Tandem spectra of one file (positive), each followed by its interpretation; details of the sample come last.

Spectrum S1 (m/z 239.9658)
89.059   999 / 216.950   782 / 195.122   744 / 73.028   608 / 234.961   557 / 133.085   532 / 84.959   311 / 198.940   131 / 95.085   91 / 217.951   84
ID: Not annotated. Observed at 397 s.

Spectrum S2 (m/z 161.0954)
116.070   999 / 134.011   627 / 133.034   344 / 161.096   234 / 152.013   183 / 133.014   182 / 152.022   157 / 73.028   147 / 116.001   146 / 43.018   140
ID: Ion formula C11H13O+; adduct and structure open. This ion alone may not settle the call. Some main peaks are unassigned, so the spectrum may be mixed. Observed at 397 s.

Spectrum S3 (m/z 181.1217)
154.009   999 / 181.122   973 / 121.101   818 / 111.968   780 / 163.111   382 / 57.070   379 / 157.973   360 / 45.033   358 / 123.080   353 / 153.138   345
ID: Ion C11H17O2+, likely [M+H]+ of C11H16O2; structure open. Observed at 397 s.

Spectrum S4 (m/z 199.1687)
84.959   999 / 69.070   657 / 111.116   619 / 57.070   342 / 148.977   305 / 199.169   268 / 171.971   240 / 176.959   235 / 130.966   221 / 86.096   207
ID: Fragments with one fitting formula: 111.116 C8H15+, 69.070 C5H9+, 57.070 C4H9+. Observed at 397 s.

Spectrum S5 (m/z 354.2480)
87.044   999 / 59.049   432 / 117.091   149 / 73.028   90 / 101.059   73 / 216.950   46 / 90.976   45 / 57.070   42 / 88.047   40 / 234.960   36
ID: Ion C16H36NO7+, likely [M+NH4]+ of C16H32O7; structure open. Observed at 397 s.
Assigned peaks: m/z 117.091 C6H13O2+; m/z 101.059 C5H9O2+; m/z 87.044 C4H7O2+; m/z 73.028 C3H5O2+; m/z 59.049 C3H7O+; m/z 57.070 C4H9+

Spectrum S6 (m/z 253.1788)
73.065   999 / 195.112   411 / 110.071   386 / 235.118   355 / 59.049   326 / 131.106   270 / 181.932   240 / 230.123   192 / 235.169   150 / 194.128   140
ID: Ion C15H25O3+, likely [M+H]+ of C15H24O3; structure open. Observed at 397 s.

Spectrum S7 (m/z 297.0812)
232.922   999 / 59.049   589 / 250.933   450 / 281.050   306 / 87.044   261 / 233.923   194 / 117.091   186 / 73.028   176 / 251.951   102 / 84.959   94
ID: Fragments with one fitting formula: 87.044 C4H7O2+, 73.028 C3H5O2+, 59.049 C3H7O+. Observed at 398 s.

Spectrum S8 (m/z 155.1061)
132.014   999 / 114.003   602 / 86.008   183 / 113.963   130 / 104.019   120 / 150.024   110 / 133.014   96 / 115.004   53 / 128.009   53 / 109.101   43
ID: Ion formula probably C9H15O2+. Some main peaks are unassigned, so the spectrum may be mixed. Observed at 398 s.

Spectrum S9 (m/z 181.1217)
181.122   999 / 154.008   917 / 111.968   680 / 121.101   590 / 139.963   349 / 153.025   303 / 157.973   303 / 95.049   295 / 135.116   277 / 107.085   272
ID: Ion C11H17O2+, likely [M+H]+ of C11H16O2; structure open. Observed at 398 s.

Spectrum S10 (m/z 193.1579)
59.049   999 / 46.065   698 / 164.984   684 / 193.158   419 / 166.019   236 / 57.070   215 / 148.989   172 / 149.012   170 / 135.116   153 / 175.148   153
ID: Ion C13H21O+, likely [M+H]+ of C13H20O; structure open. Observed at 398 s.

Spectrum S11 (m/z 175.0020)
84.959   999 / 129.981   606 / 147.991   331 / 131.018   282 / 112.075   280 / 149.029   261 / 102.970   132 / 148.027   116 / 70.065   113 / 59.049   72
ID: Reads as metal adduct ion. Observed at 398 s.

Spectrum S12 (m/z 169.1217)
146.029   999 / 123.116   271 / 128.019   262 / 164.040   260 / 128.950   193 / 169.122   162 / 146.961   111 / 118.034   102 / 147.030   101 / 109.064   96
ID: Ion C10H17O2+, likely [M+H]+ of C10H16O2; structure open. Some main peaks are unassigned, so the spectrum may be mixed. Observed at 398 s.

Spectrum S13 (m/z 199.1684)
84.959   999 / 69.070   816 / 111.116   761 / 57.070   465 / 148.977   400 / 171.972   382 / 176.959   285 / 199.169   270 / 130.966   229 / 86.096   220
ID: Fragments with one fitting formula: 111.116 C8H15+, 69.070 C5H9+, 57.070 C4H9+. Observed at 398 s.

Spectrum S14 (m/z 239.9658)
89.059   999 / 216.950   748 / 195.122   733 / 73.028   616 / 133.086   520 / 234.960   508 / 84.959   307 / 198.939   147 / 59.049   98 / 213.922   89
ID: Unassigned. Observed at 398 s.

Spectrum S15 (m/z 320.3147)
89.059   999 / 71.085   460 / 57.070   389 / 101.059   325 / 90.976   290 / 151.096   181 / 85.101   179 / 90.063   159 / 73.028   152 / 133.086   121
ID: Ion formula probably C18H42NO3+. Observed at 399 s.
Assigned peaks: m/z 101.059 C5H9O2+; m/z 85.101 C6H13+; m/z 73.028 C3H5O2+; m/z 71.085 C5H11+; m/z 57.070 C4H9+
Candidates for C18H38O3 [M+NH4]+, with the chance of each: 2-(2-tetradecoxyethoxy)ethanol, CCCCCCCCCCCCCCOCCOCCO (23%); none of these (77%)

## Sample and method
Source: Archangium primigenium
Instrument: Orbitrap Fusion
Method: Orbitrap Fusion
Study: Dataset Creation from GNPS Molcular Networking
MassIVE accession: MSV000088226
